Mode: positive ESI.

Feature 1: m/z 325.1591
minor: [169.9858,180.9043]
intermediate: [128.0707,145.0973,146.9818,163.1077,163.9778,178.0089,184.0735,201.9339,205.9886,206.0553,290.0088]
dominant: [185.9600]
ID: Neutral losses: C6H10O5 to 163.1077, C6H12O6 to 145.0973. Formula: undetermined. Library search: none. Eluted at 18 s.

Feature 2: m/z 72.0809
minor: [56.0500 [C3H6N+ loss of CH4],56.0580,58.9982,60.9586]
intermediate: [57.0578,59.5215,68.5267]
dominant: [55.0547 [C4H7+ loss of NH3],72.0810 [C4H10N+ precursor]]
ID: Ion formula probably C4H10N+. May be an in-source fragment. Eluted at 34 s.

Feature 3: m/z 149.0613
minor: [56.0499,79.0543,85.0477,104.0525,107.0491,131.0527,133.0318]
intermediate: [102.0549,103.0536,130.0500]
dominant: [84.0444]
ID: Small ions: 79.0543 C6H7+, 56.0499 C3H6N+. Formula: undetermined. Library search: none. Eluted at 34 s.

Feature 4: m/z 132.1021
minor: [69.0702,87.0997,116.0343,122.0193,132.1020 [C6H14NO2+ precursor]]
intermediate: [74.0239 [C2H4NO2+ loss of C4H10],88.0393 [C3H6NO2+ loss of C3H8],90.0549 [C3H8NO2+ loss of C3H6]]
dominant: [86.0965 [C5H12N+ loss of CH2O2]]
ID: Tentatively Leucine, CC(C)CC(N)C(=O)O or a related isomer (C6H13NO2, [M+H]+). Likely class: Carboxylic acids and derivatives. Eluted at 53 s.
Candidates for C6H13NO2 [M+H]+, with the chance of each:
Leucine, CC(C)CC(N)C(=O)O (56%)
Isoleucine, CCC(C)C(N)C(=O)O (6%)
something else (38%)

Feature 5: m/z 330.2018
minor: [136.0633,173.0934 [C7H13N2O3+ loss of C8H15NO2],218.1234]
intermediate: [72.0817 [C4H10N+],84.0816 [C5H10N+],102.0561 [C4H8NO2+],129.1038,183.1519,211.1472,330.2060 [C15H28N3O5+ precursor]]
dominant: [70.0654 [C4H8N+],86.0965 [C5H12N+],188.0735,217.1183 [C9H17N2O4+ loss of C6H11NO]]
ID: Tentatively Ile-Pro-Thr, CCC(C)C(N)C(=O)N1CCCC1C(=O)NC(C(=O)O)C(C)O or a related isomer (C15H27N3O5, [M+H]+). Likely class: Carboxylic acids and derivatives. Eluted at 68 s.
Candidates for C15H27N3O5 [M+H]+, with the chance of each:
Ile-Pro-Thr, CCC(C)C(N)C(=O)N1CCCC1C(=O)NC(C(=O)O)C(C)O (57%)
Leu-Pro-Thr, CC(C)CC(N)C(=O)N1CCCC1C(=O)NC(C(=O)O)C(C)O (12%)
something else (31%)

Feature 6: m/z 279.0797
minor: [84.0814 [C5H10N+ loss of C8H5NO3S],120.0820 [C8H10N+ loss of C5H5NO3S]]
intermediate: [70.0661 [C4H8N+],86.0070 [C3H4NS+ loss of C10H11NO3],86.0974,88.0766 [C4H10NO+ loss of C9H5NO2S],129.1041,134.0619,149.0235 [C8H5O3+ loss of C5H10N2S],149.0806,190.0351,192.0505]
dominant: [132.0116 [C4H6NO2S+ loss of C9H9NO],148.0759 [C9H10NO+ loss of C4H5NO2S]]
ID: [M+H]+ of C13H14N2O3S; best candidate, uncertain: O=C(O)C1CSC(Cc2c[nH]c3ccc(O)cc23)N1. Eluted at 84 s.
Candidates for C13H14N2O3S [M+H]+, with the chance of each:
O=C(O)C1CSC(Cc2c[nH]c3ccc(O)cc23)N1 (64%)
something else (36%)

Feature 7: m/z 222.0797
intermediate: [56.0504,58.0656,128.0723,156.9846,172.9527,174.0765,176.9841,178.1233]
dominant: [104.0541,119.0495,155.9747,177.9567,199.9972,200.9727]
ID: Ion C8H16NO4S+, likely [M+H]+ of C8H15NO4S; structure open. Much of the strong signal is not assigned to this ion. Eluted at 92 s.

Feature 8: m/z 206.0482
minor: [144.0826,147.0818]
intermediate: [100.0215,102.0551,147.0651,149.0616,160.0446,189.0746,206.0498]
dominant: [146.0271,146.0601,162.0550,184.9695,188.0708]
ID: Ion C7H12NO4S+, likely [M+H]+ of C7H11NO4S; structure open. Eluted at 95 s.

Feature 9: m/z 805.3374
minor: [88.0399,104.0541 [C4H10NS+],130.1073,185.0951,209.0954,244.1330]
intermediate: [70.0654 [C4H8N+],84.0809 [C5H10N+],213.0873,226.1183 [C10H16N3O3+]]
dominant: [129.1024 [C6H13N2O+]]
ID: Ion formula probably C32H53N8O14S+. Eluted at 99 s.

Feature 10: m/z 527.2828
minor: [309.1695]
intermediate: [84.0817 [C5H10N+],125.0729,129.1023 [C6H13N2O+],195.0765 [C9H11N2O3+],212.1030 [C9H14N3O3+],220.1448 [C12H18N3O+],266.1541 [C18H20NO+],307.1771,308.1655 [C20H22NO2+]]
dominant: [70.0654 [C4H8N+],86.0974 [C5H12N+],203.1030,325.1866]
ID: Ion formula probably C23H39N6O8+. Eluted at 107 s.

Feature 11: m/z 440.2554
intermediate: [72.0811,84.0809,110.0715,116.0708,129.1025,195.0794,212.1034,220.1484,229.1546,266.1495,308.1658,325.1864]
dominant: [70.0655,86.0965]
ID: Small ions: 116.0708 C5H10NO2+, 86.0965 C5H12N+, 84.0809 C5H10N+, 72.0811 C4H10N+, 70.0655 C4H8N+. Possible markers: 86.0965 (leucine or isoleucine immonium), 84.0809 (lysine or pipecolate immonium), 70.0655 (proline immonium). Formula: undetermined. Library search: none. Eluted at 120 s.

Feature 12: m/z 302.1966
minor: [84.0816 [C5H10N+],100.0848,110.0721,120.0826,129.1039]
intermediate: [60.0817 [C3H10N+],70.0661 [C4H8N+],72.0812 [C4H10N+],81.0701 [C6H9+],85.0285 [C4H5O2+],86.0965 [C5H12N+],243.1264]
dominant: [99.0805 [C6H11O+],302.1954 [C15H28NO5+ precursor]]
ID: Ion C15H28NO5+, likely [M+H]+ of C15H27NO5; structure open. Eluted at 124 s.
Candidates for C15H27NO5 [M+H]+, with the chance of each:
CC1CCCC(CC(=O)OC(CC(=O)[O-])C[N+](C)(C)C)O1 (in silico) (12%)
something else (88%)

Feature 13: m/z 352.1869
minor: [84.0455 [C4H6NO+],110.0726,143.1202,193.1005 [C15H13+ loss of C2H13N3O5]]
intermediate: [70.0655 [C4H8N+],72.0811 [C4H10N+],84.0818 [C5H10N+],86.0965 [C5H12N+],120.0809 [C8H10N+],129.1026 [C6H13N2O+],132.1038,137.0796,221.0928 [C11H13N2O3+ loss of C6H13NO2]]
dominant: [136.0760 [C8H10NO+]]
ID: Tentatively Tyr-Gly-Leu, CC(C)CC(NC(=O)CNC(=O)C(N)Cc1ccc(O)cc1)C(=O)O or a related isomer (C17H25N3O5, [M+H]+). Eluted at 128 s.
Candidates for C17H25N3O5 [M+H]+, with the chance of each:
Tyr-Gly-Leu, CC(C)CC(NC(=O)CNC(=O)C(N)Cc1ccc(O)cc1)C(=O)O (24%)
Tyr-Gly-Ile, CCC(C)C(NC(=O)CNC(=O)C(N)Cc1ccc(O)cc1)C(=O)O (7%)
something else (69%)

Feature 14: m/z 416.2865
minor: [59.0500 [C3H7O+],87.0451 [C4H7O2+],110.0725,120.0824,143.1202,147.1036]
intermediate: [70.0654,72.0811,84.0810,86.0966,129.1025,177.1130 [C8H17O4+]]
dominant: [89.0598 [C4H9O2+],133.0862 [C6H13O3+]]
ID: Ion formula C18H42NO9+; adduct and structure open. Likely class: Organooxygen compounds. A better scan would help confirm this. Eluted at 148 s.

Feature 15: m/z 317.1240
minor: [110.0725,120.0819 [C8H10N+ loss of C7H7N3O4],129.1033,214.0989,273.0426,317.1272 [C15H17N4O4+ precursor]]
intermediate: [70.0661 [C4H8N+],86.0974 [C5H12N+],89.0607,228.1131 [C13H14N3O+ loss of C2H3NO3],274.1232,285.1025,300.1173]
dominant: [299.1131 [C15H15N4O3+ loss of H2O]]
ID: Ion C15H17N4O4+, likely [M+H]+ of C15H16N4O4; structure open. Likely class: Pteridines and derivatives. A better scan would help confirm this. Eluted at 154 s.

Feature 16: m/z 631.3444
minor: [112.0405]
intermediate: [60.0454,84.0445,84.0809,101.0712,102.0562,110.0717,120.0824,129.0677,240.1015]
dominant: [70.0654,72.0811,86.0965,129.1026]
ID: Small ions: 112.0405 C5H6NO2+, 102.0562 C4H8NO2+, 101.0712 C4H9N2O+, 86.0965 C5H12N+, 84.0809 C5H10N+, 84.0445 C4H6NO+, 72.0811 C4H10N+, 70.0654 C4H8N+, 60.0454 C2H6NO+. Possible markers: 86.0965 (leucine or isoleucine immonium), 84.0809 (lysine or pipecolate immonium), 84.0445 (glutamate or glutamine fragment). Formula: undetermined. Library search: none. Eluted at 157 s.

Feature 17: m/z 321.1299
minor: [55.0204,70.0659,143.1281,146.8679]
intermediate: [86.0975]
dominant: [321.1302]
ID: Small ions: 143.1281 C6H15N4+, 86.0975 C5H12N+, 70.0659 C4H8N+. Possible markers: 86.0975 (leucine or isoleucine immonium), 70.0659 (proline immonium). Ranked ion formulas (unconfirmed): C13H17N6O4+ 0.11. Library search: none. Eluted at 160 s.

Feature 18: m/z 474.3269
minor: [87.0447 [C4H7O2+]]
intermediate: [59.0496 [C3H7O+],70.0655,72.0817,84.0453,84.0810,86.0965,103.0757 [C5H11O2+],110.0727,120.0825,129.1039,147.1017 [C7H15O3+]]
dominant: [89.0597 [C4H9O2+],133.0861 [C6H13O3+]]
ID: Ion formula C21H48NO10+; adduct and structure open. Likely class: Organooxygen compounds. A better scan would help confirm this. Eluted at 165 s.

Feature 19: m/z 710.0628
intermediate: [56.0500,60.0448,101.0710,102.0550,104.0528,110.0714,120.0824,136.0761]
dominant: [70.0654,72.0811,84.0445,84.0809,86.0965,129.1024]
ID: Small ions: 102.0550 C4H8NO2+, 101.0710 C4H9N2O+, 86.0965 C5H12N+, 84.0809 C5H10N+, 84.0445 C4H6NO+, 72.0811 C4H10N+, 70.0654 C4H8N+, 60.0448 C2H6NO+, 56.0500 C3H6N+. Possible markers: 86.0965 (leucine or isoleucine immonium), 84.0809 (lysine or pipecolate immonium), 84.0445 (glutamate or glutamine fragment). Formula: undetermined. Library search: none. Eluted at 190 s.

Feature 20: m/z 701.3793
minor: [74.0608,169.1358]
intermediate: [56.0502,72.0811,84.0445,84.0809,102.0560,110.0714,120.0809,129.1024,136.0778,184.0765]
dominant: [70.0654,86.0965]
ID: Small ions: 120.0809 C8H10N+, 102.0560 C4H8NO2+, 86.0965 C5H12N+, 84.0809 C5H10N+, 84.0445 C4H6NO+, 74.0608 C3H8NO+, 72.0811 C4H10N+, 70.0654 C4H8N+, 56.0502 C3H6N+. Possible markers: 120.0809 (phenylalanine immonium), 86.0965 (leucine or isoleucine immonium), 84.0809 (lysine or pipecolate immonium). Formula: undetermined. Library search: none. Eluted at 190 s.

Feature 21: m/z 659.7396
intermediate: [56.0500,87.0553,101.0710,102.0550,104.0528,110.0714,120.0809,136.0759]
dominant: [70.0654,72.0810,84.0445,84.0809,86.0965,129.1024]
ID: Small ions: 120.0809 C8H10N+, 102.0550 C4H8NO2+, 101.0710 C4H9N2O+, 87.0553 C3H7N2O+, 86.0965 C5H12N+, 84.0809 C5H10N+, 84.0445 C4H6NO+, 72.0810 C4H10N+, 70.0654 C4H8N+, 56.0500 C3H6N+. Possible markers: 120.0809 (phenylalanine immonium), 86.0965 (leucine or isoleucine immonium), 84.0809 (lysine or pipecolate immonium). Formula: undetermined. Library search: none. Eluted at 191 s.

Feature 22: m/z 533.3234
minor: [89.0604,129.1035 [C6H13N2O+],161.1341,355.2669 [C21H39O2S+ loss of C5H10N2O5],463.2781]
intermediate: [70.0659 [C4H8N+],72.0816 [C4H10N+],84.0817 [C5H10N+],86.0973 [C5H12N+],337.2587,462.2673 [C26H40NO4S+ loss of H9NO3],480.2767 [C26H42NO5S+ loss of 2 H2O + NH3],481.2901]
dominant: [126.0221 [C2H8NO3S+]]
ID: Tentatively taurohyocholic acid, CC(CCC(=O)NCCS(=O)(=O)O)C1CCC2C3C(O)C(O)C4CC(O)CCC4(C)C3CCC12C or a related isomer (C26H45NO7S, [M+NH4]+). Likely class: Steroids and steroid derivatives. Eluted at 200 s.
Candidates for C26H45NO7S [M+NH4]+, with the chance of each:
taurohyocholic acid, CC(CCC(=O)NCCS(=O)(=O)O)C1CCC2C3C(O)C(O)C4CC(O)CCC4(C)C3CCC12C (19%)
CC(CCC(=O)NCCS(=O)(=O)O)C1CCC2C3(O)CCC4CC(O)CCC4(C)C3CC(O)C12C (9%)
something else (72%)

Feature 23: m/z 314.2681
intermediate: [67.0545 [C5H7+],69.0702 [C5H9+],97.1022 [C7H13+],109.1025,125.0962 [C8H13O+ loss of C10H23NO2],135.1169 [C10H15+ loss of C8H21NO3],227.1177,240.0894,280.2348]
dominant: [81.0700 [C6H9+],95.0855 [C7H11+],255.1125,279.2313 [C18H31O2+ loss of H2O + NH3],297.1224]
ID: Ion formula C18H36NO3+; adduct and structure open. A better scan would help confirm this. Eluted at 212 s.

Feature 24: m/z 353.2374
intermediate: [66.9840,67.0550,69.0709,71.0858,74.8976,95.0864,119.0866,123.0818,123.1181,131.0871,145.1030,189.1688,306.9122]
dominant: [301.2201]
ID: Small ions: 123.1181 C9H15+, 119.0866 C9H11+, 95.0864 C7H11+, 71.0858 C5H11+, 69.0709 C5H9+, 67.0550 C5H7+. Formula: undetermined. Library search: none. Eluted at 232 s.

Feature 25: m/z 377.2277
minor: [98.9769,161.9040,166.0328,311.2298,323.7617]
intermediate: [359.2195 [C20H32NaO4+ loss of H2O]]
dominant: [377.2298 [C20H34NaO5+ precursor]]
ID: Ion C20H34NaO5+, likely [M+Na]+ of C20H34O5; structure open. A better scan would help confirm this. Eluted at 234 s.
Candidates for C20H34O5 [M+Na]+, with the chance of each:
dinoprost, CCCCCC(O)C=CC1C(O)CC(O)C1CC=CCCCC(=O)O (10%)
PGD1, CCCCCC(O)C=CC1C(=O)CC(O)C1CCCCCCC(=O)O (3%)
something else (87%)

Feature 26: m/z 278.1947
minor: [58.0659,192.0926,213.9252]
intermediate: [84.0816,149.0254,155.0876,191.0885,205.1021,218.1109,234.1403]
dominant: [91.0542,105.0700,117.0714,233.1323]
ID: Small ions: 105.0700 C8H9+, 91.0542 C7H7+, 84.0816 C5H10N+, 58.0659 C3H8N+. Possible markers: 91.0542 (benzyl or tropylium), 84.0816 (lysine or pipecolate immonium). Formula: undetermined. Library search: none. Eluted at 237 s.

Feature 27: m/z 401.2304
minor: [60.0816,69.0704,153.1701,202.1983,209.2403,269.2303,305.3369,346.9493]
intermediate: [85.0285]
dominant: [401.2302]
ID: Small ions: 85.0285 C4H5O2+, 69.0704 C5H9+, 60.0816 C3H10N+. Possible markers: 85.0285 (the acylcarnitine marker). Formula: undetermined. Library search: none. Eluted at 276 s.

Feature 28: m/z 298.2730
minor: [55.0547 [C4H7+],67.0545 [C5H7+],69.0702 [C5H9+],79.0545 [C6H7+],82.0653 [C5H8N+],93.0699 [C7H9+],109.1025,262.2523 [C18H32N+ loss of 2 H2O]]
intermediate: [56.0500 [C3H6N+],81.0700 [C6H9+],95.0856 [C7H11+],250.2530 [C17H32N+ loss of CH4O2],281.2662]
dominant: [280.2628 [C18H34NO+ loss of H2O]]
ID: Tentatively the lipid SPB 18:2;O2 (C18H35NO2, [M+H]+). Eluted at 286 s.

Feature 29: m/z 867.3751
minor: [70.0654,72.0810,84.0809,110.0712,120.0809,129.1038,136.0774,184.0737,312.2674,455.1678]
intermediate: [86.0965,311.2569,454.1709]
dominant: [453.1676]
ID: Small ions: 86.0965 C5H12N+, 72.0810 C4H10N+, 70.0654 C4H8N+. Formula: undetermined. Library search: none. Eluted at 295 s.

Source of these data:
Organism or sample type: Mus musculus
Instrument: Q-Exactive
Preparation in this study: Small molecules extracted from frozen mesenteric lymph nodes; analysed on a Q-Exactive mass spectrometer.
Run details: medium: high-fat diet; material: mesenteric lymph node; time: 4 weeks; latitude and longitude as deposited: 32.84 N, 117.26 W; genotype: LDLR knockout; treatment: room air control
Study: Mouse Mesenteric Lymph Node Metabolites
Repository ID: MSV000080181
